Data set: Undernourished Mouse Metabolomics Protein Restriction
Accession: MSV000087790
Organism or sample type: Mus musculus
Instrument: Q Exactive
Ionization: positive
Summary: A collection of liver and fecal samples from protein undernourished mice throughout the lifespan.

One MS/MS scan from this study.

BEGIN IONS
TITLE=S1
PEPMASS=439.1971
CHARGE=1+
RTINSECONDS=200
58.901 5
60.045 16 C2H6NO+
70.066 18 C4H8N+
72.081 17 C4H10N+
81.034 7 C5H5O+
84.045 10 C4H6NO+
106.066 8 C7H8N+
108.907 7
110.073 9
122.061 10 C7H8NO+
134.061 12 C8H8NO+
136.041 18 C7H6NO2+
138.056 11 C7H8NO2+
150.057 23 C8H8NO2+
151.041 21 C8H7O3+
168.068 7
172.061 7 C7H10NO4+
178.052 35 C9H8NO3+
179.036 33 C9H7O4+
182.047 28 C8H8NO4+
196.062 34 C9H10NO4+
220.065 7
238.073 17 C11H12NO5+
256.086 12
298.094 17
316.105 32
358.116 100 C15H20NO9+ (C2H11NO2 lost)
376.127 81 C15H22NO10+ (C2H9NO lost)
388.196 7
394.139 13 C15H24NO11+ (C2H7N lost)
408.749 7
END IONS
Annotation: Ion formula probably C17H31N2O11+. This scan alone may not settle the call.
